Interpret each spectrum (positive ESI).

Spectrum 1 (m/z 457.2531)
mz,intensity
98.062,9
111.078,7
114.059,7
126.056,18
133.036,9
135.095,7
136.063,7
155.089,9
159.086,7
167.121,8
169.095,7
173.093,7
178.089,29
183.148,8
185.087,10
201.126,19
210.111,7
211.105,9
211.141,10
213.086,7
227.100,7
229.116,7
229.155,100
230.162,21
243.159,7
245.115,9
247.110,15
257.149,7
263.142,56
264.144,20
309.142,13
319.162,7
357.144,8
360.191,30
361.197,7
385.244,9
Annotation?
By mass alone: 98.062 C5H8NO+. No confident formula. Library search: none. Retention 2.9 min.

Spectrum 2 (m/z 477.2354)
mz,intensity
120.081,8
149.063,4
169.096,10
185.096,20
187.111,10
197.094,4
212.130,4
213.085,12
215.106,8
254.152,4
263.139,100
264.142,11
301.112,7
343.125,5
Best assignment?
Ion formula probably C23H33N4O7+. This scan alone may not settle the call. Retention 3.0 min.
Assigned peaks: m/z 343.125 C13H19N4O7+ loss of C10H14; m/z 263.139 C14H19N2O3+; m/z 212.130 C11H18NO3+; m/z 197.094 C9H13N2O3+; m/z 187.111 C13H15O+; m/z 185.096 C13H13O+; m/z 169.096 C8H13N2O2+; m/z 120.081 C8H10N+

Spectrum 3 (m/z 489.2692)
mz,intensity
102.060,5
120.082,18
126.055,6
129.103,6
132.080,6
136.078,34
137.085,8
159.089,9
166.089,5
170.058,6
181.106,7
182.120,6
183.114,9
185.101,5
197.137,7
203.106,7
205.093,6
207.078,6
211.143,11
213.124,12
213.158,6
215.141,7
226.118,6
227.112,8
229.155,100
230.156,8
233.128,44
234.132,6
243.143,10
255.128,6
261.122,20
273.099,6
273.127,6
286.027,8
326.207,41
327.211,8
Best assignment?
Ion C25H37N4O6+, likely [M+H]+ of C25H36N4O6; structure open. Likely class: Polypeptides. This scan alone may not settle the call. Retention 3.0 min.
Assigned peaks: m/z 326.207 C16H28N3O4+ loss of C9H9NO2; m/z 273.127 C15H17N2O3+; m/z 273.099 C13H13N4O3+; m/z 233.128 C13H17N2O2+; m/z 229.155 C11H21N2O3+; m/z 226.118 C10H16N3O3+; m/z 215.141 C10H19N2O3+; m/z 213.124 C10H17N2O3+; m/z 211.143 C11H19N2O2+; m/z 207.078 C10H11N2O3+; m/z 205.093 C6H13N4O4+; m/z 183.114 C9H15N2O2+; m/z 132.080 C9H10N+; m/z 129.103 C6H13N2O+; m/z 126.055 C6H8NO2+; m/z 120.082 C8H10N+

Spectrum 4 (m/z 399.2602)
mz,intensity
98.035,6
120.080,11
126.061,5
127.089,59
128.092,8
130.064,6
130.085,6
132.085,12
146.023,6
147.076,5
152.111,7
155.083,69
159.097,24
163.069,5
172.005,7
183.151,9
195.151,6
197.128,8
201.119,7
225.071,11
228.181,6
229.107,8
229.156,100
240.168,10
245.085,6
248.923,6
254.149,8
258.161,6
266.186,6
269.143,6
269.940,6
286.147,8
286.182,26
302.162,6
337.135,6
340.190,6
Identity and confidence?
Ion C19H35N4O5+, likely [M+H]+ of C19H34N4O5; structure open. Retention 3.0 min.
Chance of each structure for C19H34N4O5 [M+H]+: CCC(C)C(N)C(=O)N1CCCC1C(=O)NCC(=O)NC(C(=O)O)C(C)CC 0.08; CCC(C)C(NC(=O)C1CCCN1C(=O)C(NC(=O)C(C)N)C(C)C)C(=O)O 0.08; CCC(C)C(N)C(=O)NCC(=O)N1CCCC1C(=O)NC(C(=O)O)C(C)CC (in silico) 0.06; not listed 0.78
Assigned peaks: m/z 340.190 C16H26N3O5+ loss of C3H9N; m/z 286.182 C18H24NO2+ loss of CH11N3O3; m/z 266.186 C14H24N3O2+ loss of C5H11NO3; m/z 254.149 C12H20N3O3+ loss of C7H15NO2; m/z 229.156 C11H21N2O3+ loss of C8H14N2O2; m/z 229.107 C11H17O5+ loss of C8H18N4; m/z 197.128 C10H17N2O2+; m/z 195.151 C11H19N2O+; m/z 183.151 C10H19N2O+; m/z 155.083 C7H11N2O2+; m/z 147.076 C5H11N2O3+; m/z 120.080 C8H10N+; m/z 98.035 C3H4N3O+

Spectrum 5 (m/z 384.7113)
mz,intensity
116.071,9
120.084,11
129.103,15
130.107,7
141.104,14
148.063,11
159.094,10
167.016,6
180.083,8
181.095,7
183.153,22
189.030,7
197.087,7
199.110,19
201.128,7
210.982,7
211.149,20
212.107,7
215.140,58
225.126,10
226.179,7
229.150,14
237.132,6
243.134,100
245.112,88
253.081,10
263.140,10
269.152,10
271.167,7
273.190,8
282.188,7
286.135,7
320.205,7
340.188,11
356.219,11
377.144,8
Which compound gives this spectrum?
By mass alone: 141.104 C7H13N2O+, 116.071 C5H10NO2+. No confident formula. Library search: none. Retention 3.1 min.

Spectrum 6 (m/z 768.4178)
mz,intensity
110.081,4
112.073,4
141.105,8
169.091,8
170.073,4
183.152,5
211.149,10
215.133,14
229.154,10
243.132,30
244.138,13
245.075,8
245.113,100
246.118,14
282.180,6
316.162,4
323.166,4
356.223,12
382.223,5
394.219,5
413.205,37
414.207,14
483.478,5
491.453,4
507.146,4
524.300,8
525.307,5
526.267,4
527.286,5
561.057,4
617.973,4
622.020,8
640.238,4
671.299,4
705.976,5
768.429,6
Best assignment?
Ion formula probably C35H58N7O12+. This scan alone may not settle the call. Retention 3.1 min.
Assigned peaks: m/z 245.113 C10H17N2O5+; m/z 243.132 C6H19N4O6+; m/z 211.149 C16H19+; m/z 170.073 C10H8N3+

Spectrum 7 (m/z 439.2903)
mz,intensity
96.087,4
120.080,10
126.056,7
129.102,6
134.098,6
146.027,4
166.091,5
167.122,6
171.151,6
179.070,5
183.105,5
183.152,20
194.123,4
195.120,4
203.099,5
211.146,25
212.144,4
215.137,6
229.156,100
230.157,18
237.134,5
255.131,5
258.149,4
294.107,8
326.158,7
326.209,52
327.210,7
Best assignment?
Ion formula probably C22H39N4O5+. Retention 3.1 min.
Chance of each structure for C22H38N4O5 [M+H]+: CC(C)CC(N)C(=O)N1CCCC1C(=O)N1CCCC1C(=O)NC(CC(C)C)C(=O)O 0.06; CCC(C)C(N)C(=O)N1CCCC1C(=O)N1CCCC1C(=O)NC(C(=O)O)C(C)CC (in silico) 0.05; CCC(C)C(N)C(=O)N1CCCC1C(=O)N1CCCC1C(=O)NC(CC(C)C)C(=O)O (in silico) 0.03; not listed 0.86
Assigned peaks: m/z 326.209 C16H28N3O4+ loss of C6H11NO; m/z 237.134 C11H17N4O2+; m/z 229.156 C11H21N2O3+; m/z 212.144 C15H18N+; m/z 211.146 C11H19N2O2+; m/z 179.070 C10H11O3+; m/z 171.151 C9H19N2O+; m/z 134.098 C9H12N+; m/z 129.102 C6H13N2O+; m/z 126.056 C6H8NO2+

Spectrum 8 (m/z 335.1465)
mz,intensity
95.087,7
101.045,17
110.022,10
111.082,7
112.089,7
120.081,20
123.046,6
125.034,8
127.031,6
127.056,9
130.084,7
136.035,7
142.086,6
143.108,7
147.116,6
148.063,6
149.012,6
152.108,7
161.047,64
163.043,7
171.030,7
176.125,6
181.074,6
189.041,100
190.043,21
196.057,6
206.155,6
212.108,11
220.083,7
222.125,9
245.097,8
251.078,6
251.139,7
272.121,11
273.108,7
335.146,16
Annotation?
By mass alone: 127.056 C10H7+, 120.081 C8H10N+, 111.082 C7H11O+, 95.087 C7H11+. Possible markers: 120.081 (phenylalanine immonium). No confident formula. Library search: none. Retention 3.1 min.

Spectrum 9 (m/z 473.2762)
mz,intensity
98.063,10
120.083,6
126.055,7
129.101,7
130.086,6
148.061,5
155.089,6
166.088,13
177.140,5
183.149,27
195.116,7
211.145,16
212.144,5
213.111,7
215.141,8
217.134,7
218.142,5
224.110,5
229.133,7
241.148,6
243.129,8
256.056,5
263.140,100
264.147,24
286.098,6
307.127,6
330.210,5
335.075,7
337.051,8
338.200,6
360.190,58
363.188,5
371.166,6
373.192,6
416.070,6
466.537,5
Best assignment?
Ion C25H37N4O5+, likely [M+H]+ of C25H36N4O5; structure open. This scan alone may not settle the call. Retention 3.3 min.
Chance of each structure for C25H36N4O5 [M+H]+: CCC(C)C(N)C(=O)N1CCCC1C(=O)N1CCCC1C(=O)NC(Cc1ccccc1)C(=O)O (in silico) 0.06; CC(C)CC(N)C(=O)N1CCCC1C(=O)N1CCCC1C(=O)NC(Cc1ccccc1)C(=O)O (in silico) 0.05; not listed 0.89
Assigned peaks: m/z 373.192 C24H25N2O2+ loss of CH12N2O3; m/z 360.190 C19H26N3O4+ loss of C6H11NO; m/z 307.127 C15H19N2O5+ loss of C10H18N2; m/z 263.140 C14H19N2O3+; m/z 229.133 C14H17N2O+; m/z 217.134 C13H17N2O+; m/z 215.141 C10H19N2O3+; m/z 212.144 C15H18N+; m/z 211.145 C11H19N2O2+; m/z 183.149 C10H19N2O+; m/z 177.140 C11H17N2+; m/z 166.088 C9H12NO2+; m/z 148.061 C5H10NO4+; m/z 130.086 C6H12NO2+; m/z 129.101 C6H13N2O+; m/z 126.055 C6H8NO2+; m/z 120.083 C8H10N+

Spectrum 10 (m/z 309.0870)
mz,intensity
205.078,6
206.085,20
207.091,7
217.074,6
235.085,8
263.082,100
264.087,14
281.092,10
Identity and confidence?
Likely Flazin, O=C(O)c1cc2c([nH]c3ccccc32)c(-c2ccc(CO)o2)n1 (C17H12N2O4, [M+H]+). Retention 3.8 min.
Chance of each structure for C17H12N2O4 [M+H]+: Flazin, O=C(O)c1cc2c([nH]c3ccccc32)c(-c2ccc(CO)o2)n1 0.80; not listed 0.20
Assigned peaks: m/z 281.092 C16H13N2O3+ loss of CO; m/z 263.082 C16H11N2O2+ loss of CH2O2; m/z 205.078 C14H9N2+ loss of C3H4O4

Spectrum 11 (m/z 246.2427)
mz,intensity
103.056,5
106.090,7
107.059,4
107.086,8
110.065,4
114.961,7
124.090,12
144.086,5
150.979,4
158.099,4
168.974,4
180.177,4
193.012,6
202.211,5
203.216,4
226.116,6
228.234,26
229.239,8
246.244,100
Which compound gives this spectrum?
Ion formula probably C14H32NO2+. Retention 4.3 min.

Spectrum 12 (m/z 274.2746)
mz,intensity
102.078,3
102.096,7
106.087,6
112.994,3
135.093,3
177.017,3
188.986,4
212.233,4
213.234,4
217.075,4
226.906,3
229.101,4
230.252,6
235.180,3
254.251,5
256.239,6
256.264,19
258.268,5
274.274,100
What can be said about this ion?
Ion C16H36NO2+, likely [M+H]+ of C16H35NO2; structure open. Retention 4.9 min.

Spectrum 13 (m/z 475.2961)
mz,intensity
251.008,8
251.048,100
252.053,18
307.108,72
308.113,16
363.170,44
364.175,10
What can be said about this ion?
Ion C28H44O4P+, likely [M+H]+ of C28H43O4P; structure open. Retention 7.1 min.
Chance of each structure for C28H43O4P [M+H]+: bis(2,4-ditert-butylphenyl) hydrogen phosphate, CC(C)(C)c1ccc(OP(=O)(O)Oc2ccc(C(C)(C)C)cc2C(C)(C)C)c(C(C)(C)C)c1 0.30; bis(2,6-ditert-butylphenyl) hydrogen phosphate, CC(C)(C)c1cccc(C(C)(C)C)c1OP(=O)(O)Oc1c(C(C)(C)C)cccc1C(C)(C)C 0.07; CC(C)(C)CC(C)(C)c1ccc(OP(=O)(O)Oc2ccc(C(C)(C)CC(C)(C)C)cc2)cc1 0.04; bis(3,5-ditert-butylphenyl) hydrogen phosphate, CC(C)(C)c1cc(OP(=O)(O)Oc2cc(C(C)(C)C)cc(C(C)(C)C)c2)cc(C(C)(C)C)c1 0.03; not listed 0.56
Assigned peaks: m/z 363.170 C20H28O4P+ loss of C8H16; m/z 307.108 C16H20O4P+ loss of C12H24

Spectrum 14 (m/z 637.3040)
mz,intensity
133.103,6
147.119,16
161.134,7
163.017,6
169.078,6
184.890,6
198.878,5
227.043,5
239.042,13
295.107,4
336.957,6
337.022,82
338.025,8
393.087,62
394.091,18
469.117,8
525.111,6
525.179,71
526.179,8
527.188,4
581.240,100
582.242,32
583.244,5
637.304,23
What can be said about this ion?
Ion formula probably C33H51O8P2+. Retention 7.5 min.
Chance of each structure for C33H50O8P2 [M+H]+: CC(C)(C)c1ccc(OP2(=O)OCC3(CO2)COP(=O)(Oc2ccc(C(C)(C)C)cc2C(C)(C)C)OC3)c(C(C)(C)C)c1 0.47; not listed 0.53
Assigned peaks: m/z 637.304 precursor; m/z 581.240 C29H43O8P2+ loss of C4H8; m/z 525.179 C25H35O8P2+ loss of C8H16; m/z 469.117 C21H27O8P2+ loss of C12H24; m/z 393.087 C15H23O8P2+; m/z 295.107 C8H25O7P2+; m/z 161.134 C12H17+; m/z 133.103 C10H13+

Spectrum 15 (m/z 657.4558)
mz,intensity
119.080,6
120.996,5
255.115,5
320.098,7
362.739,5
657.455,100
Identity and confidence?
Ion formula C34H66NaO10+; adduct and structure open. Another ion of the same compound would help confirm this. Retention 7.7 min.

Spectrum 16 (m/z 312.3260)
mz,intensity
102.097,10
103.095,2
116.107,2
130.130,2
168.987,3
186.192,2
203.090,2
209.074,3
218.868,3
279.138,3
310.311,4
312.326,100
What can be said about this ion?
Ion formula probably C20H42NO+. This scan alone may not settle the call. Retention 8.4 min.

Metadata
MS platform: maXis
This injection: run type: blank
Data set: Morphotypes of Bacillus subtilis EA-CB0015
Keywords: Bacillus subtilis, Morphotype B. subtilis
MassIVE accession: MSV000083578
